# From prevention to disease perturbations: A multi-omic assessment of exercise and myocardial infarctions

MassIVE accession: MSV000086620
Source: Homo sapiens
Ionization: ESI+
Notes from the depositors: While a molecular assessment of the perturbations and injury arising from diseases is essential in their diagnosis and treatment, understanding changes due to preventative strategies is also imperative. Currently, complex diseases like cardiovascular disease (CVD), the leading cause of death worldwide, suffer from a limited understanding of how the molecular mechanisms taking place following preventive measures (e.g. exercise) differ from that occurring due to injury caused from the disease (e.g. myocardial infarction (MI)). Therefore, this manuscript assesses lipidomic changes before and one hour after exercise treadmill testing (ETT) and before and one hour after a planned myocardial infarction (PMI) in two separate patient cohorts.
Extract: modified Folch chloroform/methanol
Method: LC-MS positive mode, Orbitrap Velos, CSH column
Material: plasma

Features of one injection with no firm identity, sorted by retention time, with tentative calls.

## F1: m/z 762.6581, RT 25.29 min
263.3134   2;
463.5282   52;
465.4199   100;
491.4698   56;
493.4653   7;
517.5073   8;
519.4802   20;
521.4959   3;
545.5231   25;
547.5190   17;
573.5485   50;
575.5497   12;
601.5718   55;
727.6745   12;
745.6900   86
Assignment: Tentative composition C47H88NO6+. This scan alone may not settle the call.

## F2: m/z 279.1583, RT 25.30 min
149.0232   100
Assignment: Likely formula C16H22O4 ([M+H]+, ion C16H23O4+). This scan alone may not settle the call. (p = 0.86).
Assigned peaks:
- 149.0232 C8H5O3+
Structure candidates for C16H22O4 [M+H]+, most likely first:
- Dibutyl phthalate, CCCCOC(=O)c1ccccc1C(=O)OCCCC, p=0.29
- Diisobutyl phthalate, CC(C)COC(=O)c1ccccc1C(=O)OCC(C)C, p=0.04
- Octyl hydrogen phthalate, CCCCCCCCOC(=O)c1ccccc1C(=O)O, p=0.04
- none of these, p=0.63

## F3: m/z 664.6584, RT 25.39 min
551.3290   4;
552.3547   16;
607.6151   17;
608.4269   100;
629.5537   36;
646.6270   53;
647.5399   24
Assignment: Tentative composition C43H86NO3+. This scan alone may not settle the call. Much of the strong signal is not assigned to this ion.

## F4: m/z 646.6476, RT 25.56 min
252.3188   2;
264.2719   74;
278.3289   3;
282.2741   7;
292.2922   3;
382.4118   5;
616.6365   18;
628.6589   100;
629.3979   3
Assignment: Composition C43H84NO2+; not identified further. This scan alone may not settle the call. Much of the strong signal is not assigned to this ion.

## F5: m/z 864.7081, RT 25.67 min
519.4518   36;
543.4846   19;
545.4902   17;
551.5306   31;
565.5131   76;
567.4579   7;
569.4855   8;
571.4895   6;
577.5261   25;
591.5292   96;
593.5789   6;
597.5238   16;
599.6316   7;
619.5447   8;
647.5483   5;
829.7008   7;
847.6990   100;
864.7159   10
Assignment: Tentative composition C55H94NO6+. This scan alone may not settle the call.

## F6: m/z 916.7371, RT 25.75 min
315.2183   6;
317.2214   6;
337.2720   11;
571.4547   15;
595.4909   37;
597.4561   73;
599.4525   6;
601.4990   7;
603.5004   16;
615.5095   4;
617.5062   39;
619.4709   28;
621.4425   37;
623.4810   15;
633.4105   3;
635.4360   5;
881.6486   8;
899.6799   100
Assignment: Tentative composition C59H98NO6+.

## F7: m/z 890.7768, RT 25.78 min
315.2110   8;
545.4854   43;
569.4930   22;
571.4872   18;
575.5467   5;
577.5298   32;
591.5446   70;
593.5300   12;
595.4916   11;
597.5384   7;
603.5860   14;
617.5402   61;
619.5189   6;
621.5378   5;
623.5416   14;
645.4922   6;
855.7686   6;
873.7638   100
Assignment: Tentative composition C55H104NO7+. This scan alone may not settle the call.

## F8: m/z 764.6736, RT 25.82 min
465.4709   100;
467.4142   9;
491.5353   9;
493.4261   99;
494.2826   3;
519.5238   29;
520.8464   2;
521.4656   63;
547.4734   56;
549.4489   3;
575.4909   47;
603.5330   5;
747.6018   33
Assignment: Composition C47H90NO6+; not identified further.

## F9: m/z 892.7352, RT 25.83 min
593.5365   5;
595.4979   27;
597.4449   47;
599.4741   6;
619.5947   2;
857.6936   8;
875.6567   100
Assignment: Tentative composition C57H98NO6+. This scan alone may not settle the call. Much of the strong signal is not assigned to this ion.

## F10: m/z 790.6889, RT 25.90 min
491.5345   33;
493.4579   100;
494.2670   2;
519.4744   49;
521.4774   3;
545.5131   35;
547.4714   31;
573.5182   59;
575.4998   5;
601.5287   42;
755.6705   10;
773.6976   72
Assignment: Tentative composition C49H92NO6+.

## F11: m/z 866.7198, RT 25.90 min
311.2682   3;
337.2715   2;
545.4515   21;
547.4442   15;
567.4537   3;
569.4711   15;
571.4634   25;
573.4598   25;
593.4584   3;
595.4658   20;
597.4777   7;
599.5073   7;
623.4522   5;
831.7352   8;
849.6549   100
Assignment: Tentative composition C55H96NO6+. Much of the strong signal is not assigned to this ion.

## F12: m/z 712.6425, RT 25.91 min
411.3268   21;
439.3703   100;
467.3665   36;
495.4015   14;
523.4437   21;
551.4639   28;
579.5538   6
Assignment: Tentative composition C43H86NO6+. Much of the strong signal is not assigned to this ion.

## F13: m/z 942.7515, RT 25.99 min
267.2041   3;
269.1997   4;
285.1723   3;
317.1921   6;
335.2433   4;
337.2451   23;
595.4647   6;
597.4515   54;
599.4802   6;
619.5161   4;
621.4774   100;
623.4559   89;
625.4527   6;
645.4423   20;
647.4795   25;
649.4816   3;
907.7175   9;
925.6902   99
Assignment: Tentative composition C61H100NO6+.

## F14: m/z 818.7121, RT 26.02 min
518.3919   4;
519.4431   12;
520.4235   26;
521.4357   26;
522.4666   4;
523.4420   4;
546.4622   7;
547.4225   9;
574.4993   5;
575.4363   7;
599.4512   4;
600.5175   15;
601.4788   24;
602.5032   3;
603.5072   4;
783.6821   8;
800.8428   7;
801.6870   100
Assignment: Composition C51H94NO6+; not identified further. The selected precursor is its M+2 isotope peak.

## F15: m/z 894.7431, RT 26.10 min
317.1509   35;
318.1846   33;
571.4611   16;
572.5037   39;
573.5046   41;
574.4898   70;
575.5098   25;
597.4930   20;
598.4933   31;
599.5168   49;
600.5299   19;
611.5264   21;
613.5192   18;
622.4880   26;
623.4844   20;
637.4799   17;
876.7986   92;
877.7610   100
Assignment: Tentative composition C57H98NO6+. The selected precursor is its M+2 isotope peak.

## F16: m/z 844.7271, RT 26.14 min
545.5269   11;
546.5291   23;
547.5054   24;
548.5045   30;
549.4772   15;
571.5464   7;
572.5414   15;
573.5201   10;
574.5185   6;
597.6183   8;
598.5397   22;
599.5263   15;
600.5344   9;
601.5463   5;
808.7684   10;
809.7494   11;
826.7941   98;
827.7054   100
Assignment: Tentative composition C53H96NO6+. The selected precursor is its M+2 isotope peak.

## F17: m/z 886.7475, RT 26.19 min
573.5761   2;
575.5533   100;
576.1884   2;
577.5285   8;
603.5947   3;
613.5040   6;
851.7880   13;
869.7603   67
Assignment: Likely formula C55H96O7 ([M+NH4]+, ion C55H100NO7+). This scan alone may not settle the call. (p = 0.83).
Assigned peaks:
- 613.5040 C36H69O7+
- 575.5533 C42H71+

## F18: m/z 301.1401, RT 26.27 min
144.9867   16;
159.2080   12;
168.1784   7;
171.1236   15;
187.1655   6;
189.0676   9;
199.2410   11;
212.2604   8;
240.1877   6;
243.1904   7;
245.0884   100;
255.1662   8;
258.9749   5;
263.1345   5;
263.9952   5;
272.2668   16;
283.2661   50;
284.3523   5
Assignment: Tentative composition C16H22NaO4+. This scan alone may not settle the call.

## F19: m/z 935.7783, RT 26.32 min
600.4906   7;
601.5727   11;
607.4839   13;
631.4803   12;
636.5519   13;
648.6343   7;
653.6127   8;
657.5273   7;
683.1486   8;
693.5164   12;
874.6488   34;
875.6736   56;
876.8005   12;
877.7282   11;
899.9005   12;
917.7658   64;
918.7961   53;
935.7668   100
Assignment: Tentative composition C59H103N2O6+. This ion alone may not settle the call.

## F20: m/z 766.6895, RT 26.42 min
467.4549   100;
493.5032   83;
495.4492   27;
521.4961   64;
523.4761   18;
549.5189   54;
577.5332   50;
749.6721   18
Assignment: Tentative composition C47H92NO6+.

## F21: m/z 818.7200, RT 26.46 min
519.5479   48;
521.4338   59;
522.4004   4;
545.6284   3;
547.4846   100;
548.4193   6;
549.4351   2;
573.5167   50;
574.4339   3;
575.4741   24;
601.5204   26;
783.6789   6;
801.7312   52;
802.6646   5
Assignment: Tentative composition C51H96NO6+.

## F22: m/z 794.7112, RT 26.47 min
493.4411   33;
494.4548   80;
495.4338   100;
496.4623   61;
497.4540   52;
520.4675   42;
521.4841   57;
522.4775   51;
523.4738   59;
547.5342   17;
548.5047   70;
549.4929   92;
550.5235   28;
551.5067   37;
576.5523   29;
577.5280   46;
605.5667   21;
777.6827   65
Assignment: Tentative composition C49H94NO6+. The selected precursor is its M+2 isotope peak.

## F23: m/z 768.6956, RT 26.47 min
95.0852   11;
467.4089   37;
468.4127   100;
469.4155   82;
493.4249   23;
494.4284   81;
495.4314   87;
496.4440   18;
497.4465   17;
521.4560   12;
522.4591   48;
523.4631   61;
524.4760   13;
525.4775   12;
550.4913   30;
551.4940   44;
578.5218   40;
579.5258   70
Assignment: Tentative composition C47H92NO6+. The selected precursor is its M+2 isotope peak.

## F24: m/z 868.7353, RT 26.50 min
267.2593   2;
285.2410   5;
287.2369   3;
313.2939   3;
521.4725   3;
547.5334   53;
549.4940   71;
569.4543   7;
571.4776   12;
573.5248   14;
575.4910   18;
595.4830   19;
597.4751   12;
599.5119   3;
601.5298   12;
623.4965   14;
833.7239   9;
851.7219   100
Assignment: Composition C55H98NO6+; not identified further. This scan alone may not settle the call.

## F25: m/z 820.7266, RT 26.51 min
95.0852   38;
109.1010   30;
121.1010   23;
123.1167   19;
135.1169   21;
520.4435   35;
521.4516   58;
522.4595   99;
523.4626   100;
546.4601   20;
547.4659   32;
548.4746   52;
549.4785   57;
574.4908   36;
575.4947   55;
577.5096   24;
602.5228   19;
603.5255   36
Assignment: Tentative composition C51H96NO6+. The selected precursor is its M+2 isotope peak.
